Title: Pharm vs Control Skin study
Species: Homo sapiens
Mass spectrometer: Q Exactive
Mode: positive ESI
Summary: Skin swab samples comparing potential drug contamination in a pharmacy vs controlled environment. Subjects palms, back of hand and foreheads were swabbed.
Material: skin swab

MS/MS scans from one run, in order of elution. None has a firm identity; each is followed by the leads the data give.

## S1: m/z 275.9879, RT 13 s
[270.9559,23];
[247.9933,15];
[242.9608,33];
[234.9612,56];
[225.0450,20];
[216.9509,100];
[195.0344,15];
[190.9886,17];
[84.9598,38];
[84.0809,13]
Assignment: Precursor loses CO to 247.9933. Formula: undetermined. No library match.

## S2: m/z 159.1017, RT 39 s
[141.0911,42] C8H13O2+ loss of H2O;
[141.0547,12];
[123.0805,8];
[113.0598,23] C6H9O2+ loss of C2H6O;
[99.0442,3];
[97.0649,100] C6H9O+ loss of C2H6O2;
[95.0856,10] C7H11+ loss of CH2O2 + H2O;
[95.0492,6] C6H7O+ loss of C2H8O2;
[81.0701,9] C6H9+ loss of C2H6O3;
[71.0495,13] C4H7O+ loss of C4H8O2
Assignment: C8H15O3+; most likely C8H14O3 as [M+H]+. No structure assigned. A better scan would help confirm this.
Structure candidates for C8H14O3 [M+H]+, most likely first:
9% 7-keto-n-caprylic acid, CC(=O)CCCCCC(=O)O
6% 3-(oxan-3-yl)propanoic acid, O=C(O)CCC1CCCOC1
4% 2-(2,5-dimethyloxolan-3-yl)acetic acid, CC1CC(CC(=O)O)C(C)O1
81% other

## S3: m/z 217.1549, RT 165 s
[217.1575,48];
[157.1219,61] C9H17O2+ loss of CH4N2O;
[142.1229,91] C8H16NO+ loss of C2H5NO2;
[139.1118,74] C9H15O+ loss of CH6N2O2;
[113.0962,35] C7H13O+;
[99.0805,46] C6H11O+;
[95.0857,100] C7H11+;
[87.0556,64] C3H7N2O+;
[71.0860,61] C5H11+;
[61.0401,62]
Assignment: C10H21N2O3+; most likely C10H20N2O3 as [M+H]+. No structure assigned.
